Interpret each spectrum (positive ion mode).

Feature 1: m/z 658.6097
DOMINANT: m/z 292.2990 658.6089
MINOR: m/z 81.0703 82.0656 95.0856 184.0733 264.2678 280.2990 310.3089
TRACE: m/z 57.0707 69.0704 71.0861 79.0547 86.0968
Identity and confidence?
C41H81NNaO3+; most likely C41H81NO3 as [M+Na]+. No structure assigned. (p = 0.75). RT = 321 s

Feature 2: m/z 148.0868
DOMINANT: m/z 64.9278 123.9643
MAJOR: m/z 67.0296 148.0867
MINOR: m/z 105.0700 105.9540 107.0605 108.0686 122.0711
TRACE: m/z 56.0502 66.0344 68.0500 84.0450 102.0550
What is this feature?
Ion formula probably C8H10N3+. Some main peaks are unassigned, so the spectrum may be mixed. RT = 322 s

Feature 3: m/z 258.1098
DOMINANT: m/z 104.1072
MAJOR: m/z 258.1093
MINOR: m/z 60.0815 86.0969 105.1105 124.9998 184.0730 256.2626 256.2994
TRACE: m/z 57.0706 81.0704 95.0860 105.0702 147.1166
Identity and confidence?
Main product ions: 124.9998 C2H6O4P+, 104.1072 C5H14NO+. Ion formula probably C8H21NO6P+. (p = 0.65). RT = 337 s

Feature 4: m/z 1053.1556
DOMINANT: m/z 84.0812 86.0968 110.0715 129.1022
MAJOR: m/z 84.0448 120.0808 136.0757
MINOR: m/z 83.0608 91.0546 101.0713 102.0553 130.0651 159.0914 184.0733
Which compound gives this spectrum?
Small ions: 120.0808 C8H10N+, 86.0968 C5H12N+, 84.0812 C5H10N+. Commonly read as 120.0808 (phenylalanine immonium), 84.0812 (lysine or pipecolate immonium), though other structures fit. RT = 344 s

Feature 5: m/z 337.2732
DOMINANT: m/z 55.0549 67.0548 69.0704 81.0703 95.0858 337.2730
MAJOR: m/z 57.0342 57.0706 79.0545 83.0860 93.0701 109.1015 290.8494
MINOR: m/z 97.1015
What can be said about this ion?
Small ions: 95.0858 C7H11+, 81.0703 C6H9+, 67.0548 C5H7+. RT = 345 s

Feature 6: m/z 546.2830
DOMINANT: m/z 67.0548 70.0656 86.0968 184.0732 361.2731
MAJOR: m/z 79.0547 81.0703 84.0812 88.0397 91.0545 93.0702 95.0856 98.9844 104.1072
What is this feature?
Tentatively the lipid LPS 20:4 (C26H44NO9P, [M+H]+). This scan alone may not settle the call. (p = 0.51). RT = 345 s

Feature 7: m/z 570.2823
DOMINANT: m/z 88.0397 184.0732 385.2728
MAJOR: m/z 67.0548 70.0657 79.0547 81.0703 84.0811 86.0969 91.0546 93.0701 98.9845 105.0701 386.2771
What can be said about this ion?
Assigned ions: 184.0732 C5H15NO4P+, 91.0546 C7H7+, 88.0397 C3H6NO2+. Ion formula C28H45NO9P+; adduct and structure open. (p = 0.98). RT = 345 s

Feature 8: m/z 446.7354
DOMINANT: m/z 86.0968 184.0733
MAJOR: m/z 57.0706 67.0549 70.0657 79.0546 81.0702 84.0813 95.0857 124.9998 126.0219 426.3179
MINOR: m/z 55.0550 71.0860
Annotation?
Small ions: 86.0968 C5H12N+, 70.0657 C4H8N+, 57.0706 C4H9+. Commonly read as 70.0657 (proline immonium), though other structures fit. RT = 346 s

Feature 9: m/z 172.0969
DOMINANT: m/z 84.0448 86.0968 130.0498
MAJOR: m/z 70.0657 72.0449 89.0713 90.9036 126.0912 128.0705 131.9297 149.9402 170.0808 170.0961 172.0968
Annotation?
C8H14NO3+; most likely C8H13NO3 as [M+H]+. No structure assigned. (p = 0.80). RT = 347 s

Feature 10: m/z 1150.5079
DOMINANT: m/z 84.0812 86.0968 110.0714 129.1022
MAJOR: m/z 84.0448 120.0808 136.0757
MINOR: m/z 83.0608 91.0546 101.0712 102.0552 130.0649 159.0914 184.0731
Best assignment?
Small ions: 120.0808 C8H10N+, 86.0968 C5H12N+, 84.0812 C5H10N+. Commonly read as 120.0808 (phenylalanine immonium), 84.0812 (lysine or pipecolate immonium), though other structures fit. RT = 348 s

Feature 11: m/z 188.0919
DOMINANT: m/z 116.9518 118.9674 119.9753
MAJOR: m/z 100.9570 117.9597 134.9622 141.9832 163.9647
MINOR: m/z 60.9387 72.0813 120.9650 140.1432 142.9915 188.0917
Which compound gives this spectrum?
Ion formula probably C8H14NO4+. This ion alone may not settle the call. Some main peaks are unassigned, so the spectrum may be mixed. RT = 350 s

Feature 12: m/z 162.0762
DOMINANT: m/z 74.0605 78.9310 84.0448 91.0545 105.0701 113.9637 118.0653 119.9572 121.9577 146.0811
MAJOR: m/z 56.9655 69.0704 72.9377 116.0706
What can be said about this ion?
C6H12NO4+; most likely C6H11NO4 as [M+H]+. No structure assigned. RT = 350 s

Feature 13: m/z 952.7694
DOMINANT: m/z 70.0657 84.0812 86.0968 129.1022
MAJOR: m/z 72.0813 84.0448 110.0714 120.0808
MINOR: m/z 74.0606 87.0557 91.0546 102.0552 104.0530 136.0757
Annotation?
Small ions: 86.0968 C5H12N+, 84.0812 C5H10N+, 70.0657 C4H8N+. Commonly read as 86.0968 (leucine or isoleucine immonium), 84.0812 (lysine or pipecolate immonium), 70.0657 (proline immonium), though other structures fit. RT = 351 s

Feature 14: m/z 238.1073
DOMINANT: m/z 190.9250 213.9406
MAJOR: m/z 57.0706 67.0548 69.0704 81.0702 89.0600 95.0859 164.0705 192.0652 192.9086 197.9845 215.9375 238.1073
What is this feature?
Ion formula C12H16NO4+; adduct and structure open. (p = 0.98). RT = 352 s

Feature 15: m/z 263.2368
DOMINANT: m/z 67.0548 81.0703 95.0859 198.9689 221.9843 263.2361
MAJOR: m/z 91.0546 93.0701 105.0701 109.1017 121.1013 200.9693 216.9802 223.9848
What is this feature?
Small ions: 95.0859 C7H11+, 81.0703 C6H9+, 67.0548 C5H7+. RT = 353 s

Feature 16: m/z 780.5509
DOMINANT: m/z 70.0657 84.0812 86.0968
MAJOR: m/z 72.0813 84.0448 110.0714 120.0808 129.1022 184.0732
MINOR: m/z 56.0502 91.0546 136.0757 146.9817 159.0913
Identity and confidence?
Likely the lipid PC 34:2 (C42H80NO8P, [M+Na]+). This ion alone may not settle the call. (p = 0.82). RT = 353 s

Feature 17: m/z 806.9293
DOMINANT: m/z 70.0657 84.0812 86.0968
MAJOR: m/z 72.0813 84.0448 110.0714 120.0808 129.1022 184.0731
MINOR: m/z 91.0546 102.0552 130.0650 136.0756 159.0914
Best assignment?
Small ions: 86.0968 C5H12N+, 84.0812 C5H10N+, 70.0657 C4H8N+. Commonly read as 84.0812 (lysine or pipecolate immonium), 70.0657 (proline immonium), though other structures fit. RT = 354 s

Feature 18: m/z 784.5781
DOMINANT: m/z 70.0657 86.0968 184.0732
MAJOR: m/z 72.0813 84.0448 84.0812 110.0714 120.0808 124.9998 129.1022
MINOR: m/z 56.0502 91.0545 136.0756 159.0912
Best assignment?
Small ions: 86.0968 C5H12N+, 84.0812 C5H10N+, 70.0657 C4H8N+. Commonly read as 84.0812 (lysine or pipecolate immonium), 70.0657 (proline immonium), though other structures fit. RT = 355 s

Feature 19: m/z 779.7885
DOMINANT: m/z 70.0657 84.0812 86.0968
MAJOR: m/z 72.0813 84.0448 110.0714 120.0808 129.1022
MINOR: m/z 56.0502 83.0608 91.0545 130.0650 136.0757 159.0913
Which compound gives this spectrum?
Small ions: 86.0968 C5H12N+, 84.0812 C5H10N+, 70.0657 C4H8N+. Commonly read as 86.0968 (leucine or isoleucine immonium), 84.0812 (lysine or pipecolate immonium), 70.0657 (proline immonium), though other structures fit. RT = 355 s

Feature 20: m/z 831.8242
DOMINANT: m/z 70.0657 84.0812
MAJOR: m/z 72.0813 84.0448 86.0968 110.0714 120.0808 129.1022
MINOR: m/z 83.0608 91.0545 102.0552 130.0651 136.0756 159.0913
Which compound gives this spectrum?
Small ions: 86.0968 C5H12N+, 84.0812 C5H10N+, 70.0657 C4H8N+. Commonly read as 84.0812 (lysine or pipecolate immonium), 70.0657 (proline immonium), though other structures fit. RT = 356 s

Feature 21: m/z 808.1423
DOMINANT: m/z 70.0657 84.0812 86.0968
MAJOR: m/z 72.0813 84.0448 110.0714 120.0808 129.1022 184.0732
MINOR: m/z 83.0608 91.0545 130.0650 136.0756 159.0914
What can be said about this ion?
Small ions: 86.0968 C5H12N+, 84.0812 C5H10N+, 70.0657 C4H8N+. Commonly read as 84.0812 (lysine or pipecolate immonium), 70.0657 (proline immonium), though other structures fit. RT = 356 s

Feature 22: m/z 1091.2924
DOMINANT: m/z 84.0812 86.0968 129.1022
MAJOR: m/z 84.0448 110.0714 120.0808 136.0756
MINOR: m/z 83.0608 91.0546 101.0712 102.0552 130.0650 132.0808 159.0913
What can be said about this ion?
Small ions: 120.0808 C8H10N+, 86.0968 C5H12N+, 84.0812 C5H10N+. Commonly read as 120.0808 (phenylalanine immonium), 86.0968 (leucine or isoleucine immonium), 84.0812 (lysine or pipecolate immonium), though other structures fit. RT = 357 s

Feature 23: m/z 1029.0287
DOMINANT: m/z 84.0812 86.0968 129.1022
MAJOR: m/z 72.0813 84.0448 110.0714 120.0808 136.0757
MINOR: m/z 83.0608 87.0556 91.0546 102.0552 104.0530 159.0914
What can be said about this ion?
Small ions: 120.0808 C8H10N+, 86.0968 C5H12N+, 84.0812 C5H10N+. Commonly read as 120.0808 (phenylalanine immonium), 86.0968 (leucine or isoleucine immonium), 84.0812 (lysine or pipecolate immonium), though other structures fit. RT = 361 s

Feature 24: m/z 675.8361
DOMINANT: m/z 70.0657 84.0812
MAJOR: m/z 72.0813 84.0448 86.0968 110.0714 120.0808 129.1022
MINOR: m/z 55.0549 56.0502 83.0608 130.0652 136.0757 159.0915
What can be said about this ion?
Small ions: 86.0968 C5H12N+, 84.0812 C5H10N+, 70.0657 C4H8N+. Commonly read as 86.0968 (leucine or isoleucine immonium), 84.0812 (lysine or pipecolate immonium), 70.0657 (proline immonium), though other structures fit. RT = 361 s

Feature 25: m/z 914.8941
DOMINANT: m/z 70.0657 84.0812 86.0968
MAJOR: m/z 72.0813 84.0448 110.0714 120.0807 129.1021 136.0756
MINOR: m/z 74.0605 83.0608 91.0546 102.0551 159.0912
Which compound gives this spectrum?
Small ions: 86.0968 C5H12N+, 84.0812 C5H10N+, 70.0657 C4H8N+. Commonly read as 86.0968 (leucine or isoleucine immonium), 84.0812 (lysine or pipecolate immonium), 70.0657 (proline immonium), though other structures fit. RT = 362 s

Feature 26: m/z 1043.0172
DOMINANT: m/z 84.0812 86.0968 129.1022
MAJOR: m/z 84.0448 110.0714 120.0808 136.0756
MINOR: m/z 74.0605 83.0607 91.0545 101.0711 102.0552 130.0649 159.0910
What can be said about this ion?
Small ions: 120.0808 C8H10N+, 86.0968 C5H12N+, 84.0812 C5H10N+. Commonly read as 120.0808 (phenylalanine immonium), 86.0968 (leucine or isoleucine immonium), 84.0812 (lysine or pipecolate immonium), though other structures fit. RT = 362 s

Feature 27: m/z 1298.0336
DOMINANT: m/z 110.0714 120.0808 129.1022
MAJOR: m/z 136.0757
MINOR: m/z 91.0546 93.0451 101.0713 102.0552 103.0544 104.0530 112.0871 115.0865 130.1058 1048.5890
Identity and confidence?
Small ions: 120.0808 C8H10N+, 102.0552 C4H8NO2+, 91.0546 C7H7+. Commonly read as 120.0808 (phenylalanine immonium), though other structures fit. RT = 362 s

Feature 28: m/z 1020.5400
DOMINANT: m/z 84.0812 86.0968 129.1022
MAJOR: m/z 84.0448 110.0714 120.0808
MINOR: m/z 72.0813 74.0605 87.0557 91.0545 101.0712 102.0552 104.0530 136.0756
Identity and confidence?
Small ions: 86.0968 C5H12N+, 84.0812 C5H10N+, 84.0448 C4H6NO+. Commonly read as 86.0968 (leucine or isoleucine immonium), 84.0812 (lysine or pipecolate immonium), 84.0448 (glutamate or glutamine fragment), though other structures fit. RT = 363 s

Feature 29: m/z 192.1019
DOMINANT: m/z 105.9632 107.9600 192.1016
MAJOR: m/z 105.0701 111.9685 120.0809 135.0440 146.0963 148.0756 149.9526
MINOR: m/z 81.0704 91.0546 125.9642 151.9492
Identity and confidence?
Ion formula probably C11H14NO2+. This ion alone may not settle the call. RT = 363 s

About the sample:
Organism or sample type: Mus musculus
MS platform: Q Exactive Plus
Sample: strain: C3H/HeJ; material: liver; method: C8 column, positive mode, Q Exactive Plus; time: 17 days after infection; health: acute Chagas disease; treatment: infected, vehicle (water)
Project: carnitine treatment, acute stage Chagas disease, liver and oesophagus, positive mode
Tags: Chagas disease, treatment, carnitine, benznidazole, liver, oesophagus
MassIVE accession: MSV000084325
